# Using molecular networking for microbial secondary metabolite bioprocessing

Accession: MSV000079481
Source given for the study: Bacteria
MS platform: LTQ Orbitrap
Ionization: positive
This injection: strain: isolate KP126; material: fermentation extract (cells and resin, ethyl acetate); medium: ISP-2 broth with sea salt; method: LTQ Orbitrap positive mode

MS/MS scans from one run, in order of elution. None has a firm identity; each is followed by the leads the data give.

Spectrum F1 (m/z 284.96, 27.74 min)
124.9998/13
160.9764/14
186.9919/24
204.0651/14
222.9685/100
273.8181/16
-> No confident formula. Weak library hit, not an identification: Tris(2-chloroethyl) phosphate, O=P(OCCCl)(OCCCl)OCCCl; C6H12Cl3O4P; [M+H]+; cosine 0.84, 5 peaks.

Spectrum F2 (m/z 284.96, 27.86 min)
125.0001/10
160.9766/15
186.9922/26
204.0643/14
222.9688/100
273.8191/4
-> No confident formula. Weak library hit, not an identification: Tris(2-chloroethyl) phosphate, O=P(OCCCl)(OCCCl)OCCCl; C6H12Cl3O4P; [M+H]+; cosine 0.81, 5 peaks.

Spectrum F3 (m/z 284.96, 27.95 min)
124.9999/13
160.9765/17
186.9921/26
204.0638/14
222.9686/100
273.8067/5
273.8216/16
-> No confident formula. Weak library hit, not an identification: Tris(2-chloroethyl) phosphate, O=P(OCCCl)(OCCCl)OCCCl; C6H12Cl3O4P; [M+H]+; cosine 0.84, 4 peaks.

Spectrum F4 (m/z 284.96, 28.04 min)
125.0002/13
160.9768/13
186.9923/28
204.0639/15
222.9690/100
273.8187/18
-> No confident formula. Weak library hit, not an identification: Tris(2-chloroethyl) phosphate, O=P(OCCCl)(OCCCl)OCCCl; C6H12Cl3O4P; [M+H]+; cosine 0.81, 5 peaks.

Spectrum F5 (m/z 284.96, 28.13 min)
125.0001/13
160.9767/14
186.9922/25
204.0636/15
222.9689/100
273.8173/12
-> No confident formula. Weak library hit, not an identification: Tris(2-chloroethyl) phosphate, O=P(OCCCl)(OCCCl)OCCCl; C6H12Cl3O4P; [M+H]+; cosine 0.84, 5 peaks.

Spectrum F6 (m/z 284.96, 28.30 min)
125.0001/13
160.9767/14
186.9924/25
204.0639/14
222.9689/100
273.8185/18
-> No confident formula. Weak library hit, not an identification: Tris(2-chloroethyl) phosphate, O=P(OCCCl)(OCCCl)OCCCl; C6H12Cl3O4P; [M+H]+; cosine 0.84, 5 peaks.

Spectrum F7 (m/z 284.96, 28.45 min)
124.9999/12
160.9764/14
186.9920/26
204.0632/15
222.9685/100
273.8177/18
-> No confident formula. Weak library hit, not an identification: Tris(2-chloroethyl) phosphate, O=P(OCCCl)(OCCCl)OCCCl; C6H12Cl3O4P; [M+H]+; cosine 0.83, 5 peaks.

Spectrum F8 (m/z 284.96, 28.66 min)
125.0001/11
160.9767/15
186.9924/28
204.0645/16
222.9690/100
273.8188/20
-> No confident formula. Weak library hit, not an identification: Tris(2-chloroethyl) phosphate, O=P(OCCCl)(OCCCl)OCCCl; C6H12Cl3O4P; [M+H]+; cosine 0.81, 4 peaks.

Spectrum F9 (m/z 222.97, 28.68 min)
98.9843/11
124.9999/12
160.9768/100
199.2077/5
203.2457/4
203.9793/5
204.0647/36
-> Reads as inorganic or metal-containing ion. A better scan would help confirm this.

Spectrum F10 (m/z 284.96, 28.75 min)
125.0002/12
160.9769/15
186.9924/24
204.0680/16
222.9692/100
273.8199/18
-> No confident formula. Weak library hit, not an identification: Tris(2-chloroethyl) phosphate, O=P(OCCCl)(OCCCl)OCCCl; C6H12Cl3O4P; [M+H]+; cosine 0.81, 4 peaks.

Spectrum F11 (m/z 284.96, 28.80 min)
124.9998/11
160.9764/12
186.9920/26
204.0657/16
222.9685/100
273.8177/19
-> No confident formula. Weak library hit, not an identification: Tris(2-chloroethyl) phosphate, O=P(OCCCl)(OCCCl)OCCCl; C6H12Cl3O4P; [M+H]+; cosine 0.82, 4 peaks.

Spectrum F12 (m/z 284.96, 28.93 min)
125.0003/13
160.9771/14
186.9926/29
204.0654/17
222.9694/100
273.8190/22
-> No confident formula. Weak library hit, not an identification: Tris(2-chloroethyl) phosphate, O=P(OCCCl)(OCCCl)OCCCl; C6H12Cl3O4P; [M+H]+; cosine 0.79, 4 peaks.

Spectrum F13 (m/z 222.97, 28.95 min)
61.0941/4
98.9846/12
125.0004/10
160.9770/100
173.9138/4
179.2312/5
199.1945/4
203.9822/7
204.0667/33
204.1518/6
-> Probably not a sample metabolite as such: calcium adduct ion, CaC8H6NO2Cl+.

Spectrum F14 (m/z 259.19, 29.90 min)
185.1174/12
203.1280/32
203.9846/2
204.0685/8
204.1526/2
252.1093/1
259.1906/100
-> No confident formula. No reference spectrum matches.

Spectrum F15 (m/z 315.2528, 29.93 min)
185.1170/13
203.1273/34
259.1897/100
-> No confident formula. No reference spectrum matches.

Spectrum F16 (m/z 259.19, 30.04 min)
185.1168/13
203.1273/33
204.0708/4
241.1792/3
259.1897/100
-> No confident formula. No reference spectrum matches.

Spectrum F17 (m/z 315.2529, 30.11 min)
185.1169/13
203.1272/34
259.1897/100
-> No confident formula. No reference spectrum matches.

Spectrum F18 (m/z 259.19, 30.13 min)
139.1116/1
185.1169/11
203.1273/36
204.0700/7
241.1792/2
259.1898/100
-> No confident formula. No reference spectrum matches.

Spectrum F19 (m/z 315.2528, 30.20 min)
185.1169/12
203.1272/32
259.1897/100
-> No confident formula. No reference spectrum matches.

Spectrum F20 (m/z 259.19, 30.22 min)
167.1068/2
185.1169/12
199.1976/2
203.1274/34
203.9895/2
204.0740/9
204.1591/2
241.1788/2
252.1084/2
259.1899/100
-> No confident formula. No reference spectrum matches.

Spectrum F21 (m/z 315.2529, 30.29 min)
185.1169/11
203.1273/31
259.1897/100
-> No confident formula. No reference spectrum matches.

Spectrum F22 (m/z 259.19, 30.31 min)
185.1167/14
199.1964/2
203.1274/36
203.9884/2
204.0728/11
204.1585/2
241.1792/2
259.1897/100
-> No confident formula. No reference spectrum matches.
